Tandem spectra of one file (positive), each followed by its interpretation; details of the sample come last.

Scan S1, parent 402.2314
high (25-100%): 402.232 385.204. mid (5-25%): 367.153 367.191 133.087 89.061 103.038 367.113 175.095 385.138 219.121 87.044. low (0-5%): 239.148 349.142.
Losses from the precursor: NH3 to 385.204. Tentative formulas, best first: C16H36NO10+ (49% of fragment height). Top candidate: [M+NH4]+ of C16H32O10. Assuming C16H36NO10+: main product ions: 385.204 C16H33O10+, 239.148 C10H23O6+, 219.121 C10H19O5+, 175.095 C8H15O4+, 103.038 C4H7O3+, 87.044 C4H7O2+. Retention time: 0.3 min.

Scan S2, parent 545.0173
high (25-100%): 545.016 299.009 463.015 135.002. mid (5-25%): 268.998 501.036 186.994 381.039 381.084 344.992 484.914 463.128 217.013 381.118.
Tentative formulas, best first: C17H22O14PS2+ (81% of fragment height). Top candidate: [M+H]+ of C17H21O14PS2. Assuming C17H22O14PS2+: fragment formulas: 381.084 C14H21O10S+, 381.039 C13H18O9PS+. Retention time: 0.4 min.

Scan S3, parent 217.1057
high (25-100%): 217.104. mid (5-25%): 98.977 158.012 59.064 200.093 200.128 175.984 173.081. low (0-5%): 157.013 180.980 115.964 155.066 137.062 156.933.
Unassigned. Retention time: 0.9 min.

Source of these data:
Run details: run type: standard; material: standard lipid mix
Study: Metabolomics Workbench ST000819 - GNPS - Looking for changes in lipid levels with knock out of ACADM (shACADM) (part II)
Tags: Metabolomics Workbench, ST000819, MS analysis
